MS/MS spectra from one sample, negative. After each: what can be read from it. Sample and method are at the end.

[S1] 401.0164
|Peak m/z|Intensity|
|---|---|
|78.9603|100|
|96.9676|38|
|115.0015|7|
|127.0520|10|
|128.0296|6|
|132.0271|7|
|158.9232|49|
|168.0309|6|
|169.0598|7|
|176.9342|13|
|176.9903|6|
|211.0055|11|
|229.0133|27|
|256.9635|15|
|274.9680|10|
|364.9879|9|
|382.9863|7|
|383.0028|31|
Tentatively TDP, Cc1cn(C2CC(O)C(COP(=O)(O)OP(=O)(O)O)O2)c(=O)[nH]c1=O or a related isomer (C10H16N2O11P2, [M-H]-). A better scan would help confirm this. It comes off at 459 s.
Peak formulas, by exact mass: 78.9603 O3P- | 168.0309 C7H6NO4- | 211.0055 C4H9N2O4P2- | 256.9635 C5H7O8P2- | 383.0028 C10H13N2O10P2- (H2O lost)
Structure candidates for C10H16N2O11P2 [M-H]-, most likely first: 0.08 TDP, Cc1cn(C2CC(O)C(COP(=O)(O)OP(=O)(O)O)O2)c(=O)[nH]c1=O | 0.07 Thymidine-3',5'-diphosphate, Cc1cn(C2CC(OP(=O)(O)O)C(COP(=O)(O)O)O2)c(=O)[nH]c1=O | 0.85 something else

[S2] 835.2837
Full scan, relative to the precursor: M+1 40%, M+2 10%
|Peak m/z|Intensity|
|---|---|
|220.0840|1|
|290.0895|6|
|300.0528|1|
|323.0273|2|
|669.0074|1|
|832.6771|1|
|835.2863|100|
Ion formula probably C31H51N2O24-. It comes off at 459 s.
Peak formulas, by exact mass: 220.0840 C8H14NO6- | 290.0895 C11H16NO8- | 300.0528 C15H10NO6- | 323.0273 C10H11O12- | 835.2863 precursor
Structure candidates for C31H52N2O24 [M-H]-, most likely first: 0.14 alpha-Neup5Ac-(2->3)-Galp-(1->4)-GlcpNAc-(1->2)-Manp, CC(=O)NC1C(OC2C(O)OC(CO)C(O)C2O)OC(CO)C(OC2OC(CO)C(O)C(OC3(C(=O)O)CC(O)C(NC(C)=O)C(C(O)C(O)CO)O3)C2O)C1O | 0.07 beta-GalpNAc-(1->4)-[alpha-Neup5Ac-(2->3)]-Galp-(1->4)-Glcp, CC(=O)NC1C(OC2C(CO)OC(OC3C(CO)OC(O)C(O)C3O)C(O)C2OC2(C(=O)O)CC(O)C(NC(C)=O)C(C(O)C(O)CO)O2)OC(CO)C(O)C1O | 0.04 Glycan Sialylated tetraose type 1, CC(=O)NC1C(O)CC(OC2C(O)C(CO)OC(OC3C(O)C(CO)OC(OC4C(O)C(O)OC(CO)C4O)C3NC(C)=O)C2O)(C(=O)O)OC1C(O)C(O)CO | 0.03 CC(=O)NC1C(OC2C(O)C(CO)OC(OC3C(CO)OC(O)C(O)C3O)C2O)OC(COC2(C(=O)O)CC(O)C(NC(C)=O)C(C(O)C(O)CO)O2)C(O)C1O | 0.72 something else

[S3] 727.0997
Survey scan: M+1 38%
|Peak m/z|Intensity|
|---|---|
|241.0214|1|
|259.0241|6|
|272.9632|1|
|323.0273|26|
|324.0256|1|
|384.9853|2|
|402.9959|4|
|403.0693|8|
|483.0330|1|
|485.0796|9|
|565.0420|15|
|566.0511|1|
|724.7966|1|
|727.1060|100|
Tentatively O=c1ccn(C2OC(COP(=O)(O)OP(=O)(O)OC3OC(CO)C(OC4OC(CO)C(O)C(O)C4O)C(O)C3O)C(O)C2O)c(=O)[nH]1 or a related isomer (C21H34N2O22P2, [M-H]-). It comes off at 452 s.
Structure candidates for C21H34N2O22P2 [M-H]-, most likely first: 0.18 O=c1ccn(C2OC(COP(=O)(O)OP(=O)(O)OC3OC(CO)C(OC4OC(CO)C(O)C(O)C4O)C(O)C3O)C(O)C2O)c(=O)[nH]1 | 0.04 O=c1nc(OC2OC(CO)C(O)C(O)C2O)ccn1C1OC(COP(=O)(O)OP(=O)(O)OC2OC(CO)C(O)C(O)C2O)C(O)C1O (in silico) | 0.03 O=c1ccn(C2OC(COP(=O)(OC3OC(CO)C(O)C(O)C3O)OP(=O)(O)OC3OC(CO)C(O)C(O)C3O)C(O)C2O)c(=O)[nH]1 (in silico) | 0.75 something else

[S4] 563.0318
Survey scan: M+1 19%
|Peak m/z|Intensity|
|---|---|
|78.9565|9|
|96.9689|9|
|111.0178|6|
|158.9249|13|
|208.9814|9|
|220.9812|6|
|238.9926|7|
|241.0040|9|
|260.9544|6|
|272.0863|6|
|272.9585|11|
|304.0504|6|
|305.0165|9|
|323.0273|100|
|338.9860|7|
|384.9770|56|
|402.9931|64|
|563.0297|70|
The ion is C15H21N2O17P2-. A better scan would help confirm this. It comes off at 451 s.

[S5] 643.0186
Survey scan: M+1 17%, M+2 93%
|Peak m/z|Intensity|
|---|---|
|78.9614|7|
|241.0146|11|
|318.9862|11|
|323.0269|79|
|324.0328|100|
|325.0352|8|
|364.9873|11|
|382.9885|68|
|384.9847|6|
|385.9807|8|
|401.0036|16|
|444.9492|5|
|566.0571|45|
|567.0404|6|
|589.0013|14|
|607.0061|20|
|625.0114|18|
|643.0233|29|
Ion C17H22N2NaO19P2-, likely [M+Na-2H]- of C17H24N2O19P2; structure open. This ion alone may not settle the call. It comes off at 454 s.
Peak formulas, by exact mass: 625.0114 C17H20N2NaO18P2- (H2O lost) | 643.0233 precursor

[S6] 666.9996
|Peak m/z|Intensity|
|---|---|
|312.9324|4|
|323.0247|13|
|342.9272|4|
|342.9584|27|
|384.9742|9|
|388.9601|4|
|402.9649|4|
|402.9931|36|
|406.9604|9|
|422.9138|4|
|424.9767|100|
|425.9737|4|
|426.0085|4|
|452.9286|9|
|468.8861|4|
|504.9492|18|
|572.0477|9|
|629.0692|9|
Likely inorganic or metal-containing ion. It comes off at 452 s.

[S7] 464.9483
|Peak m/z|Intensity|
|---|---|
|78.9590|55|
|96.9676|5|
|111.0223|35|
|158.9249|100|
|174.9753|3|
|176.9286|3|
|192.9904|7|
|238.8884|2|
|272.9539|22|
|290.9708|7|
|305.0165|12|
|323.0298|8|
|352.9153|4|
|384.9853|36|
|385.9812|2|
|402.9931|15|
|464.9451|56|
Likely inorganic or metal-containing ion. It comes off at 453 s.

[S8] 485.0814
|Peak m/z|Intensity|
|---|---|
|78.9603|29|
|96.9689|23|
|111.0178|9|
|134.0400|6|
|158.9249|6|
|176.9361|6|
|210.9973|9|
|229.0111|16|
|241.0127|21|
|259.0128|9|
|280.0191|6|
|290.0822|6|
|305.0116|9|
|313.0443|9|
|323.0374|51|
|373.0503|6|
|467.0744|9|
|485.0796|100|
Ion formula probably C15H22N2O14P-. It comes off at 451 s.
Peak formulas, by exact mass: 78.9603 O3P- | 96.9689 H2O4P- | 313.0443 C8H14N2O9P- | 467.0744 C15H20N2O13P- (H2O lost) | 485.0796 precursor
Structure candidates for C15H23N2O14P [M-H]-, most likely first: 0.25 O=c1ccn(C2OC(COP(=O)(O)OC3OC(CO)C(O)C(O)C3O)C(O)C2O)c(=O)[nH]1 | 0.09 O=c1ccn(C2OC(COP(=O)(O)OCC3OC(O)C(O)C(O)C3O)C(O)C2O)c(=O)[nH]1 | 0.06 O=CC(O)C(O)C(O)C(CO)OP(=O)(O)OCC1OC(n2ccc(=O)[nH]c2=O)C(O)C1O | 0.06 O=CC(OP(=O)(O)OCC1OC(n2ccc(=O)[nH]c2=O)C(O)C1O)C(O)C(O)C(O)CO | 0.06 O=c1ccn(C2OC(COP(=O)(O)OC3C(O)C(O)C(O)C(O)C3O)C(O)C2O)c(=O)[nH]1 | 0.48 something else

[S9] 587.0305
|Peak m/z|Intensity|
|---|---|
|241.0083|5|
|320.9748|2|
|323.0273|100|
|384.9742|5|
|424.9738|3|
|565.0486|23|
The ion is C15H22N2NaO17P2-. This ion alone may not settle the call. It comes off at 451 s.

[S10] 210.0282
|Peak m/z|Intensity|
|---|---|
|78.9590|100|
Likely Phosphocreatine, CN(CC(=O)O)C(=N)NP(=O)(O)O (C4H10N3O5P, [M-H]-). It comes off at 455 s.
Peak formulas, by exact mass: 78.9590 O3P- metaphosphate
Structure candidates for C4H10N3O5P [M-H]-, most likely first: 0.79 Phosphocreatine, CN(CC(=O)O)C(=N)NP(=O)(O)O | 0.03 CC(NC(=N)NP(=O)(O)O)C(=O)O (in silico) | 0.18 something else

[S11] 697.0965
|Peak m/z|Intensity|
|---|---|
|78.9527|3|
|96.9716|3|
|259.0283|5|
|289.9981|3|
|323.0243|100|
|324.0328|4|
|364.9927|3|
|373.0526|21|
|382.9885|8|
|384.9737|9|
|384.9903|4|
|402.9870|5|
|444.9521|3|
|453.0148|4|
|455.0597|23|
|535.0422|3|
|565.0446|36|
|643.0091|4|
Ion formula probably C20H31N2O21P2-. A better scan would help confirm this. It comes off at 454 s.

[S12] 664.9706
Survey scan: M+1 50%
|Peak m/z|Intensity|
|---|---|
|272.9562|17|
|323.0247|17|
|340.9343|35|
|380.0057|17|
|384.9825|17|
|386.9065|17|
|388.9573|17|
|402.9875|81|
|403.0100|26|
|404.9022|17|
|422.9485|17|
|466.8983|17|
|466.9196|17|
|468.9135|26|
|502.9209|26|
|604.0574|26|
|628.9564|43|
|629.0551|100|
Likely inorganic or metal-containing ion. It comes off at 452 s.

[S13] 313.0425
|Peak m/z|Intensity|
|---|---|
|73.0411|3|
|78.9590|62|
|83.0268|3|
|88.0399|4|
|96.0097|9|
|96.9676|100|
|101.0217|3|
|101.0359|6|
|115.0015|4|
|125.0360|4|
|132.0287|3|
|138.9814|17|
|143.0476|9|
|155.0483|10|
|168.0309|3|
Ion formula probably C8H14N2O9P-. A better scan would help confirm this. Some main peaks are unassigned, so the spectrum may be mixed. It comes off at 459 s.

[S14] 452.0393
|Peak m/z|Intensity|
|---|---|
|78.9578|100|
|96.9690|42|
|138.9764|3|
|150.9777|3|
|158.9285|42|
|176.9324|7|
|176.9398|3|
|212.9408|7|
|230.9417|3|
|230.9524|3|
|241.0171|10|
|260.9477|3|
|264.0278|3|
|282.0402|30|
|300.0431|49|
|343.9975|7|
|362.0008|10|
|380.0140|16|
Likely inorganic or metal-containing ion. A better scan would help confirm this. It comes off at 455 s.

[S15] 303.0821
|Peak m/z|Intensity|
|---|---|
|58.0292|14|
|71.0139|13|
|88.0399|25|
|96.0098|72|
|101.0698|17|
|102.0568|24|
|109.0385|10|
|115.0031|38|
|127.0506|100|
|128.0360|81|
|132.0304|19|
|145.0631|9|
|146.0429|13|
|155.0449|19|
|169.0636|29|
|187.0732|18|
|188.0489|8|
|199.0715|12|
[M-H]- of C11H16N2O8; probably spaglumic acid, CC(=O)NC(CC(=O)O)C(=O)NC(CCC(=O)O)C(=O)O or a near isomer. Class: Carboxylic acids and derivatives. A better scan would help confirm this. It comes off at 457 s.
Peak formulas, by exact mass: 58.0292 C2H4NO- | 71.0139 C3H3O2- | 88.0399 C3H6NO2- | 96.0098 C4H2NO2- | 102.0568 C4H8NO2- | 115.0031 C4H3O4- | 127.0506 C5H7N2O2- | 128.0360 C5H6NO3- | 132.0304 C4H6NO4- | 145.0631 C5H9N2O3- | 155.0449 C6H7N2O3- | 187.0732 C7H11N2O4- | 199.0715 C8H11N2O4-
Structure candidates for C11H16N2O8 [M-H]-, most likely first: 0.83 spaglumic acid, CC(=O)NC(CC(=O)O)C(=O)NC(CCC(=O)O)C(=O)O | 0.03 CC(=O)NC(CC(=O)NC(CCC(=O)O)C(=O)O)C(=O)O | 0.14 something else

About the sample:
Species: Homo sapiens
MS platform: ABI Sciex 6600 TripleTOF
Preparation in this study: Cells washed with PBS, extracted with cold methanol/acetonitrile (1:1), dried, redissolved in acetonitrile/water; HILIC (BEH Amide) with ammonium acetate/hydroxide and acetonitrile gradient; AB Sciex 6600 TripleTOF, positive and negative modes.
Strain: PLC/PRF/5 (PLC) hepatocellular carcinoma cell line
Material: Cultured cells
Genotype: circLARP2 knockout
Run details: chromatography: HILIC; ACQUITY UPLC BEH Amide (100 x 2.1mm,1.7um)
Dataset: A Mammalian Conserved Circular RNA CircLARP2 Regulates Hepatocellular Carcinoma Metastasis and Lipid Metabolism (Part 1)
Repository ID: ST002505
